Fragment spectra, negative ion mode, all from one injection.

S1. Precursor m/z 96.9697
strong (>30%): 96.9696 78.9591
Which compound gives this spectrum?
Ion formula CH2ClO3-; adduct and structure open. A better scan would help confirm this. Estimated probability 0.92. It comes off at 13.1 min. Energy setting: 77.
Peaks:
  96.9696: precursor
  78.9591: CClO2- (loss of H2O)
Structure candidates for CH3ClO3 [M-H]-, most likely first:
  chloromethanetriol, OC(O)(O)Cl: 0.22
  something else: 0.78

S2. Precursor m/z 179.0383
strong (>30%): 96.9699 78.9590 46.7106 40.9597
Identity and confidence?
Likely inorganic or metal-containing ion. Estimated probability 0.80. It comes off at 13.1 min. Energy setting: 77.

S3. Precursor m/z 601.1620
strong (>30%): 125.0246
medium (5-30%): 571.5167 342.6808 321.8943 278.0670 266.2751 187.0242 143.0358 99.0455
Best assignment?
Likely formula C22H34O19 ([M-H]-, ion C22H33O19-). Estimated probability 0.84. It comes off at 13.1 min. Energy setting: 77.
Peaks:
  187.0242: C7H7O6-
  143.0358: C6H7O4-
  125.0246: C6H5O3-
  99.0455: C5H7O2-
Structure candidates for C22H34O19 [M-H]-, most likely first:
  Ribocitrin, O=C(O)CCC(CC(=O)O)(OC1OC(CO)C(OC2OC(CO)C(O)C2OC2OC(CO)C(O)C2O)C1O)C(=O)O: 0.51
  O=C(O)CCC(CC(=O)O)(OC1OC(CO)C(OC2OC(CO)C(O)C2O)C1OC1OC(CO)C(O)C1O)C(=O)O: 0.12
  something else: 0.37

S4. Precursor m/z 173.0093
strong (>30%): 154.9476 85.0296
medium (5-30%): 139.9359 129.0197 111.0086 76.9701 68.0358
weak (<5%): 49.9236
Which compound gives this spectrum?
Ion formula C6H5O6-; adduct and structure open. Some main peaks are unassigned, so the spectrum may be mixed. It comes off at 13.1 min. Energy setting: 77.

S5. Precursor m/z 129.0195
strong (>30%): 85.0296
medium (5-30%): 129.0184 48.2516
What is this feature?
Likely formula C5H6O4 ([M-H]-, ion C5H5O4-). A better scan would help confirm this. Estimated probability 0.92. It comes off at 13.1 min. Energy setting: 77.
Peaks:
  129.0184: precursor
  85.0296: C4H5O2- (loss of CO2)
Structure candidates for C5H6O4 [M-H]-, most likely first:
  Monomethyl fumarate, COC(=O)C=CC(=O)O: 0.27
  Citraconic acid, CC(=CC(=O)O)C(=O)O: 0.08
  O=C1CCC(C(=O)O)O1: 0.03
  2-(4-oxooxetan-2-yl)acetic acid, O=C(O)CC1CC(=O)O1: 0.03
  something else: 0.59

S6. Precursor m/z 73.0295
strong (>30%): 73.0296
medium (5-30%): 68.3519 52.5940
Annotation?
Ion formula C3H5O2-; adduct and structure open. A better scan would help confirm this. It comes off at 13.1 min. Energy setting: 77.

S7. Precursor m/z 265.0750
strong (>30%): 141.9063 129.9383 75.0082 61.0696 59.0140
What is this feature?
Tentative composition C10H17O6S-. A better scan would help confirm this. Some main peaks are unassigned, so the spectrum may be mixed. It comes off at 13.1 min. Energy setting: 77.

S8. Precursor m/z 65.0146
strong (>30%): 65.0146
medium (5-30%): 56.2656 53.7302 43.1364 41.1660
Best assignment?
Tentative composition C3HN2-. A better scan would help confirm this. It comes off at 13.2 min. Energy setting: 77.

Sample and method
Source: Escherichia coli
Instrument: Thermo Orbitrap Exploris 240
Preparation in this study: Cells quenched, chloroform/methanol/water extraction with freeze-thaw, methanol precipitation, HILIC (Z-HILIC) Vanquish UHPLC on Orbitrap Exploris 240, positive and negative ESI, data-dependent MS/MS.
Run details: time: 0 h; strain: clinical isolate; treatment: untreated growth control; material: bacterial cell pellet
Title: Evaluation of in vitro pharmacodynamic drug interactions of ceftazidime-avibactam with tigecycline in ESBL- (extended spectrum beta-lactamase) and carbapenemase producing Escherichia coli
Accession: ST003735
